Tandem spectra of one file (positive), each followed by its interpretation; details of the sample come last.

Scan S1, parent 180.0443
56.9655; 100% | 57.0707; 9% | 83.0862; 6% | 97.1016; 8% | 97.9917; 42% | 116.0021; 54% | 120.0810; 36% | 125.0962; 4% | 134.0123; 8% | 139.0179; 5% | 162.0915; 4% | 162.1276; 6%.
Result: Probably not a sample metabolite as such: calcium adduct ion, CaC6H10N3O+. RT = 1.8 min

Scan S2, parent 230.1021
72.0814; 9% C4H10N+ (C6H6O5 lost) | 141.0001; 10% | 142.9962; 5% | 170.0269; 11% | 184.0968; 100% C9H14NO3+ (CH2O2 lost) | 217.1812; 32% | 230.1025; 83% C10H16NO5+ precursor.
Result: Best ion formula, uncertain: C10H16NO5+. RT = 1.8 min

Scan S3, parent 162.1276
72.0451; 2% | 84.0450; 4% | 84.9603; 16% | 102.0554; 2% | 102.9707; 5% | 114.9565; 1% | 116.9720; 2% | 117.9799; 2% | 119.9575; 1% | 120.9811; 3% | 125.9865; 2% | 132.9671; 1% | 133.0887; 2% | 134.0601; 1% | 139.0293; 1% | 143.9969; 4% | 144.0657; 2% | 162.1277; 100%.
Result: The ion is C11H16N+. Possibly formed in the source. RT = 2.1 min

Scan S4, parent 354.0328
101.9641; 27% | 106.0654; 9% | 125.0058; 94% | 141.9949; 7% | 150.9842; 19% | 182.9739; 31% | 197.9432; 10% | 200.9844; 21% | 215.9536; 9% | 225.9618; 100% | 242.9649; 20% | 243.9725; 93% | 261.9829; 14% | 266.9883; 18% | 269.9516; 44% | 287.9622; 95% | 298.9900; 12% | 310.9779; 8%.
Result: Reads as inorganic or metal-containing ion. RT = 2.1 min

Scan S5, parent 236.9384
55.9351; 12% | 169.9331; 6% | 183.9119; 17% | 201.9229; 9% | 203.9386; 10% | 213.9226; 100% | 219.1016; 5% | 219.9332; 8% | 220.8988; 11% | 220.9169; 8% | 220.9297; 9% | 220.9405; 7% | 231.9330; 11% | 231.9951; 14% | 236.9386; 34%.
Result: Reads as inorganic or metal-containing ion. RT = 2.2 min

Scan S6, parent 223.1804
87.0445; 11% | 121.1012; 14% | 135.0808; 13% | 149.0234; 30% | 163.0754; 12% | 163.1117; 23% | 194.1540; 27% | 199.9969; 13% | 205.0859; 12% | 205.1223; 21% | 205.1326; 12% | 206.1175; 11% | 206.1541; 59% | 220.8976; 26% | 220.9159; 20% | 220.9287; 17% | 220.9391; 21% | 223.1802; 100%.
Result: Ion C13H23N2O+, likely [M+H]+ of C13H22N2O; structure open. RT = 2.3 min

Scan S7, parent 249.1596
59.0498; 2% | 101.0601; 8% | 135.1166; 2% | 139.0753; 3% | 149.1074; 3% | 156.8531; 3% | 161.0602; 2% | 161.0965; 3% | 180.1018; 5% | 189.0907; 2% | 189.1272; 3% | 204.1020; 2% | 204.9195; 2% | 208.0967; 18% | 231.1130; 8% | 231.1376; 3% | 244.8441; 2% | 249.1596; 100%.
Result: Best ion formula, uncertain: C14H21N2O2+. This ion alone may not settle the call. RT = 2.3 min

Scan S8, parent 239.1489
89.0602; 100% C4H9O2+ (C6H14O4 lost) | 133.0860; 51% C6H13O3+ (C4H10O3 lost) | 151.0965; 4% C6H15O4+ (C4H8O2 lost) | 177.1122; 5% C8H17O4+ (C2H6O2 lost) | 239.1497; 18% C10H23O6+ precursor.
Result: [M+H]+ of C10H22O6, probably pentaethylene glycol, OCCOCCOCCOCCOCCO. Likely class: Organooxygen compounds. RT = 2.4 min.
Possible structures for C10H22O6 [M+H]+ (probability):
  pentaethylene glycol, OCCOCCOCCOCCOCCO 0.90
  other 0.10

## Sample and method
Organism listed for the study: Synechococcus and Environmental
Instrument: Q-Exactive HF
Preparation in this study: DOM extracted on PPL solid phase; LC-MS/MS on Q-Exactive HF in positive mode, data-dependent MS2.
Method: Q-Exactive HF, positive mode, MS2
Data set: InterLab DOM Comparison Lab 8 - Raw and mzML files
